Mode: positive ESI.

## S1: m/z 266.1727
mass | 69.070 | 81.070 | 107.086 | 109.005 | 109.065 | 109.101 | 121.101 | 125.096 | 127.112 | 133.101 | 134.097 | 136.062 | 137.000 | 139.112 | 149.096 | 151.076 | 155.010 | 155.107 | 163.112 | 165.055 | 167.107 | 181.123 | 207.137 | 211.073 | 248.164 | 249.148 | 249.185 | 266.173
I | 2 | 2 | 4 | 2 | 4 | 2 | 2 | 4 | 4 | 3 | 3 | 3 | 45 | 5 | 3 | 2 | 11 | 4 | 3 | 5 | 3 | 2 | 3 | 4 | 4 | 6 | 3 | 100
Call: By mass alone: 155.107 C9H15O2+, 139.112 C9H15O+, 127.112 C8H15O+, 125.096 C8H13O+, 81.070 C6H9+. No confident formula. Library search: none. Observed at 3.8 min.

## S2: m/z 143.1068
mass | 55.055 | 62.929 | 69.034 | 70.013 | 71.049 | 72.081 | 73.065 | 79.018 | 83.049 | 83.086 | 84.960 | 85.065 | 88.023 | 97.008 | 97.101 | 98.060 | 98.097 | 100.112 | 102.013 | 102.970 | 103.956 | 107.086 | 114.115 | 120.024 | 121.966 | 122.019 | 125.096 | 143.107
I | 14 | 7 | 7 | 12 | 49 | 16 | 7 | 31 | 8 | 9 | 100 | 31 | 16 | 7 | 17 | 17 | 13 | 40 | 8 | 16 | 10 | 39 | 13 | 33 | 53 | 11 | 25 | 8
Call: Tentative composition C8H15O2+. Much of the strong signal is not assigned to this ion. Observed at 3.8 min.

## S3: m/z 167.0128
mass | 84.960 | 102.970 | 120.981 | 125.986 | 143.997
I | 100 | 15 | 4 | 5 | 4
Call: Reads as inorganic or metal-containing ion. Estimated probability 0.80. Observed at 3.8 min.

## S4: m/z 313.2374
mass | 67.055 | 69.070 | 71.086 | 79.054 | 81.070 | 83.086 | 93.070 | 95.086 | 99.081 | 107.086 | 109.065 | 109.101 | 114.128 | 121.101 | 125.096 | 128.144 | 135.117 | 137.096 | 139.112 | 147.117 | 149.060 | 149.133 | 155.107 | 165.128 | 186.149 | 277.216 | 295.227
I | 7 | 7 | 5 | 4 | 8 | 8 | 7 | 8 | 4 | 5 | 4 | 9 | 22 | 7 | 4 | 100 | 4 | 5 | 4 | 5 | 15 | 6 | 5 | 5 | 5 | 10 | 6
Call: Composition C18H33O4+; not identified further. Much of the strong signal is not assigned to this ion. Observed at 3.8 min.

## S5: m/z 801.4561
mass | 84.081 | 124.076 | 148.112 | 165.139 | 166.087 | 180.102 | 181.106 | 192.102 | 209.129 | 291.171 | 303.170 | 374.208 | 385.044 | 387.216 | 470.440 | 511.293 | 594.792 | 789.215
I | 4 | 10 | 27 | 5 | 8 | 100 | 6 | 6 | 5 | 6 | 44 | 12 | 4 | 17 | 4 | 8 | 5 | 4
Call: By mass alone: 148.112 C10H14N+, 124.076 C7H10NO+. No confident formula. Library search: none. Observed at 3.9 min.

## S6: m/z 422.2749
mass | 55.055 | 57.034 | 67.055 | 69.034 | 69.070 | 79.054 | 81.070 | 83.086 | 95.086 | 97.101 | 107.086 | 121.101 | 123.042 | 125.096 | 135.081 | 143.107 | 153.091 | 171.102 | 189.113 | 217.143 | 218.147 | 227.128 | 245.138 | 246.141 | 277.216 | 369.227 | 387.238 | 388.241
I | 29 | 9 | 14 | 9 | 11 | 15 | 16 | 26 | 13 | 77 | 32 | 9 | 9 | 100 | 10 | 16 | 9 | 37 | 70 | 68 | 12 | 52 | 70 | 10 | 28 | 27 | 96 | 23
assignment | C4H7+ | C3H5O+ | C5H7+ | C4H5O+ | C5H9+ | C6H7+ | C6H9+ | C6H11+ | C7H11+ | C7H13+ | C8H11+ | C9H13+ | - | C8H13O+ | C9H11O+ | C8H15O2+ | C9H13O2+ | C9H15O3+ | C9H17O4+ | C11H21O4+ | - | C12H19O4+ | C12H21O5+ | - | C18H29O2+ | C20H33O6+ | C20H35O7+ | -
Call: Tentative composition C20H40NO8+. Observed at 3.9 min.

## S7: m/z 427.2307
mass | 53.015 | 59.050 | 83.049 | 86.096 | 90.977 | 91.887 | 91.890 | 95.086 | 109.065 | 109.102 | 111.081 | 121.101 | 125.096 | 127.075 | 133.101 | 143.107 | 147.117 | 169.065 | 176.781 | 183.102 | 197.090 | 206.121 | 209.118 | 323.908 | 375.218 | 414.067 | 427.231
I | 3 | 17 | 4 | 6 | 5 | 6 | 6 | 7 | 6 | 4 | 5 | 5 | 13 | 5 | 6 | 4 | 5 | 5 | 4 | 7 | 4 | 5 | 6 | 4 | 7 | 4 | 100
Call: By mass alone: 147.117 C11H15+, 143.107 C8H15O2+, 133.101 C10H13+, 127.075 C7H11O2+, 125.096 C8H13O+, 121.101 C9H13+, 111.081 C7H11O+, 109.102 C8H13+, 109.065 C7H9O+, 95.086 C7H11+, 86.096 C5H12N+, 83.049 C5H7O+, 59.050 C3H7O+. Possible markers: 86.096 (leucine or isoleucine immonium). No confident formula. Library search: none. Observed at 3.9 min.

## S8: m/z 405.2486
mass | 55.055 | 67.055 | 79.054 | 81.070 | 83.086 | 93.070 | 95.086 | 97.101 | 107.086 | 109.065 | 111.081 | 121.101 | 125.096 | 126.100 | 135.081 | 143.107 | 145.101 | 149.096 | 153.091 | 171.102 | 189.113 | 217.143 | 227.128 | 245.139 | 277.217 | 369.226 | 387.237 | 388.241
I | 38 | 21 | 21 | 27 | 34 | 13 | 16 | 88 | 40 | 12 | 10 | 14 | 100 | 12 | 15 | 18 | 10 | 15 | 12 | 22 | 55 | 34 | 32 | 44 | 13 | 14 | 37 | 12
assignment | C4H7+ | C5H7+ | C6H7+ | C6H9+ | C6H11+ | C7H9+ | C7H11+ | C7H13+ | C8H11+ | C7H9O+ | C7H11O+ | C9H13+ | C8H13O+ | - | C9H11O+ | C8H15O2+ | C11H13+ | C10H13O+ | C9H13O2+ | C9H15O3+ | C9H17O4+ | C11H21O4+ | C12H19O4+ | C12H21O5+ | C18H29O2+ | C20H33O6+ | C20H35O7+ | -
Call: Tentative composition C20H37O8+. Observed at 3.9 min.

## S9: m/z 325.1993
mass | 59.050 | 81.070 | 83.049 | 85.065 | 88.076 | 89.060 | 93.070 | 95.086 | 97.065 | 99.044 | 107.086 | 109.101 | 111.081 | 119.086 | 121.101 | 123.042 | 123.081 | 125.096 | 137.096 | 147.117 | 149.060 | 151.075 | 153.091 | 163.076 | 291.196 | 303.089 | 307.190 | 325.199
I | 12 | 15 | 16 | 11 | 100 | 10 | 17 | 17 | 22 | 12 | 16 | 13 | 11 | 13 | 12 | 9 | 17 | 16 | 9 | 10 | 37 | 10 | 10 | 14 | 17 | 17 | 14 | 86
assignment | C3H7O+ | C6H9+ | C5H7O+ | C5H9O+ | - | C4H9O2+ | C7H9+ | C7H11+ | C6H9O+ | C5H7O2+ | C8H11+ | C8H13+ | C7H11O+ | C9H11+ | C9H13+ | C5H8NaO2+ | C8H11O+ | C8H13O+ | C9H13O+ | C11H15+ | C9H9O2+ | C9H11O2+ | C9H13O2+ | C10H11O2+ | - | - | - | C16H30NaO5+ precursor
Call: C16H30NaO5+; most likely C16H30O5 as [M+Na]+. No structure assigned. This ion alone may not settle the call. Estimated probability 0.74. Observed at 3.9 min.

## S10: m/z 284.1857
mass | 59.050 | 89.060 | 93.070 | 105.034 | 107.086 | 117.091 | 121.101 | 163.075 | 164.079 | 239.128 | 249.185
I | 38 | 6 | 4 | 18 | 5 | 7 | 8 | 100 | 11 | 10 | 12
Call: Tentative composition C15H26NO4+. Much of the strong signal is not assigned to this ion. Observed at 3.9 min.

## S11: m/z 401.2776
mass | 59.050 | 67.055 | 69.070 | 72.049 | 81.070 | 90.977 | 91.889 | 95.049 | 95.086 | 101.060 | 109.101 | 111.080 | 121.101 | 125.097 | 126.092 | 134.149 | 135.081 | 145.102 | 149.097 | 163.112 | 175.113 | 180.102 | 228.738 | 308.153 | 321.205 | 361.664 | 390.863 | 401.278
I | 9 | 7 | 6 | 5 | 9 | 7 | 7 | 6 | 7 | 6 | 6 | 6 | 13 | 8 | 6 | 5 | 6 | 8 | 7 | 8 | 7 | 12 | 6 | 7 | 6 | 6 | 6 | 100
assignment | C3H7O+ | C5H7+ | C5H9+ | - | C6H9+ | - | - | C6H7O+ | C7H11+ | C5H9O2+ | C8H13+ | C7H11O+ | C9H13+ | C8H13O+ | C7H12NO+ | - | C9H11O+ | C11H13+ | C10H13O+ | C11H15O+ | C12H15O+ | C10H14NO2+ | - | - | - | - | - | C22H38N2NaO3+ precursor
Call: Tentative composition C22H38N2NaO3+. This ion alone may not settle the call. Estimated probability 0.73. Observed at 4.0 min.

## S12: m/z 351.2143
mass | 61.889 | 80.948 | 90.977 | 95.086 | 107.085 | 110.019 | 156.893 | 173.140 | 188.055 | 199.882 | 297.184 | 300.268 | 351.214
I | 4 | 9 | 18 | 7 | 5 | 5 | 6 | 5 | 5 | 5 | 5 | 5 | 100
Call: Composition C18H32NaO5+; not identified further. This ion alone may not settle the call. Observed at 4.0 min.

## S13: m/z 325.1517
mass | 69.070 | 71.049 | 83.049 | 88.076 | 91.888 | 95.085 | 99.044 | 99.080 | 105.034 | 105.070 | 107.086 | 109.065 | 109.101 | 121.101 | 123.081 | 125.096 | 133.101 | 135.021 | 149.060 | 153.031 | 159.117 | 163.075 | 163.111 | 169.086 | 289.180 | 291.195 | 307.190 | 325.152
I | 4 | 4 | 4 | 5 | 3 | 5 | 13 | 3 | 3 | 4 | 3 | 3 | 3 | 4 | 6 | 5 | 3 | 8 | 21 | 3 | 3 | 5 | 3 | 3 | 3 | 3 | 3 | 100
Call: By mass alone: 159.117 C12H15+, 133.101 C10H13+, 125.096 C8H13O+, 123.081 C8H11O+, 121.101 C9H13+, 109.101 C8H13+, 109.065 C7H9O+, 107.086 C8H11+, 105.070 C8H9+, 99.080 C6H11O+, 99.044 C5H7O2+, 95.085 C7H11+, 88.076 C4H10NO+, 83.049 C5H7O+, 71.049 C4H7O+, 69.070 C5H9+. No confident formula. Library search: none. Observed at 4.0 min.

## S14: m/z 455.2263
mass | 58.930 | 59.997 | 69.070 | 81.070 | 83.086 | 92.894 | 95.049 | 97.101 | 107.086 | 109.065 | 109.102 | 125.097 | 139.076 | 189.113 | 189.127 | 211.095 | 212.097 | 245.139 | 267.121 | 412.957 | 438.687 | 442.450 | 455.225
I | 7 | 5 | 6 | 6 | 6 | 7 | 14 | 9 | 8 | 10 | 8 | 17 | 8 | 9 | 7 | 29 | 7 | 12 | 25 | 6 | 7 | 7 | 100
assignment | - | - | C5H9+ | C6H9+ | C6H11+ | - | C6H7O+ | C7H13+ | C8H11+ | C7H9O+ | C8H13+ | C8H13O+ | C8H11O2+ | C9H17O4+ | C13H17O+ | C9H16NaO4+ | - | C12H21O5+ | C12H20NaO5+ | - | - | - | C21H36NaO9+ precursor
Call: Tentative composition C21H36NaO9+. This scan alone may not settle the call. Estimated probability 0.78. Observed at 4.0 min.

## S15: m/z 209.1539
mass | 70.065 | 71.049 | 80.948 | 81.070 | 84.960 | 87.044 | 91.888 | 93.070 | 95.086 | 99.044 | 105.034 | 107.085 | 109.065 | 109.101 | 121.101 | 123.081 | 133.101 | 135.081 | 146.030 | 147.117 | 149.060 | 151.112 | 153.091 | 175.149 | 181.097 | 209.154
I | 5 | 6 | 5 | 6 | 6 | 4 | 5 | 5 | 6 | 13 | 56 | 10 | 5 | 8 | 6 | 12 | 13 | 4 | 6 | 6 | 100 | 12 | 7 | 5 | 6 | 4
assignment | - | C4H7O+ | - | C6H9+ | - | C4H7O2+ | - | C7H9+ | C7H11+ | C5H7O2+ | C7H5O+ | C8H11+ | C7H9O+ | C8H13+ | C9H13+ | C8H11O+ | C10H13+ | C9H11O+ | - | C11H15+ | - | C10H15O+ | C9H13O2+ | - | - | C13H21O2+ precursor
Call: Tentative composition C13H21O2+. Estimated probability 0.67. Observed at 4.0 min.

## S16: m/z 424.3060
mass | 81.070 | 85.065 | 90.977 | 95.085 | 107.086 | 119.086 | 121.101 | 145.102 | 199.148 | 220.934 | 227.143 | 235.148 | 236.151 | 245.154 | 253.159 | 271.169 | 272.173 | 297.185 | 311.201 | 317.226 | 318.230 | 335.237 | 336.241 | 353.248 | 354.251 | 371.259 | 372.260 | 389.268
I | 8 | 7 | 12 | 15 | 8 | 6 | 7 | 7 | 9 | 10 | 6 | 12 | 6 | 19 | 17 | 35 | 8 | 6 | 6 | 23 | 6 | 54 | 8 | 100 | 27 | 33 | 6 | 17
assignment | C6H9+ | C5H9O+ | - | C7H11+ | C8H11+ | C9H11+ | C9H13+ | C11H13+ | C15H19+ | - | C16H19O+ | - | - | - | - | - | - | - | C21H27O2+ | - | - | C24H31O+ | - | C24H33O2+ | - | C24H35O3+ | - | C24H37O4+
Call: [M+NH4]+ of C24H38O5; best candidate, uncertain: 7-Ketodeoxycholic acid, CC(CCC(=O)O)C1CCC2C3C(=O)CC4CC(O)CCC4(C)C3CC(O)C12C. Estimated probability 0.65. Observed at 4.0 min.
Possible structures for C24H38O5 [M+NH4]+ (probability): 7-Ketodeoxycholic acid, CC(CCC(=O)O)C1CCC2C3C(=O)CC4CC(O)CCC4(C)C3CC(O)C12C (0.65); something else (0.35)

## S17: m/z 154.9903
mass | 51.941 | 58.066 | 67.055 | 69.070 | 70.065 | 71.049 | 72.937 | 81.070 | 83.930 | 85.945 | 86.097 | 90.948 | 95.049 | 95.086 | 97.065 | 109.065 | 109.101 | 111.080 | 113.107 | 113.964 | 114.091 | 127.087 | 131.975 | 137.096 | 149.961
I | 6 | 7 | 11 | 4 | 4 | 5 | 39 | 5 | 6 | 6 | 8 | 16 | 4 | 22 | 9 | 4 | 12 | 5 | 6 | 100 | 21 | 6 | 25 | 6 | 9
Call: Probably not a sample metabolite as such: iron adduct ion, FeC4H7N2O+. Estimated probability 0.97. Observed at 4.0 min.

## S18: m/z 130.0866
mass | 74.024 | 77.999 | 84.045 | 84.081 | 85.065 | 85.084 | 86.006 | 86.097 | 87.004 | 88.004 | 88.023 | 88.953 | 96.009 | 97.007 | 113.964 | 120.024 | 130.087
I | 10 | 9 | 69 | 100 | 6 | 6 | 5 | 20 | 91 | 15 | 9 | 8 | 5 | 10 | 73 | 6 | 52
assignment | C2H4NO2+ | - | C4H6NO+ | C5H10N+ | C5H9O+ | - | - | C5H12N+ | - | - | - | - | - | - | - | - | C6H12NO2+ precursor
Call: Tentative composition C6H12NO2+. Possibly formed in the source. Estimated probability 0.90. Observed at 4.0 min.

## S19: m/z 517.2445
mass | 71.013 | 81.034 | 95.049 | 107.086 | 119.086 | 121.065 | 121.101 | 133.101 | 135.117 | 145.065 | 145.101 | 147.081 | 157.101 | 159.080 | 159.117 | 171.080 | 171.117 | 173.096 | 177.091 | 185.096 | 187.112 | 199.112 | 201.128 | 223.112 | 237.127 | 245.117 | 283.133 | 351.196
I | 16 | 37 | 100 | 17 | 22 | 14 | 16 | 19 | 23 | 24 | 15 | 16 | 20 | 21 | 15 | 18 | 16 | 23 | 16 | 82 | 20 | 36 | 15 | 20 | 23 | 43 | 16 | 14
assignment | C3H3O2+ | C5H5O+ | C6H7O+ | C8H11+ | C9H11+ | C8H9O+ | C9H13+ | C10H13+ | C10H15+ | C10H9O+ | C11H13+ | C10H11O+ | C12H13+ | C11H11O+ | C12H15+ | C12H11O+ | C13H15+ | C12H13O+ | C11H13O2+ | C13H13O+ | C13H15O+ | C14H15O+ | C14H17O+ | C16H15O+ | C17H17O+ | C15H17O3+ | C18H19O3+ | C23H27O3+
Call: C28H37O9+; most likely C28H36O9 as [M+H]+. No structure assigned. Estimated probability 0.81. Observed at 4.0 min.

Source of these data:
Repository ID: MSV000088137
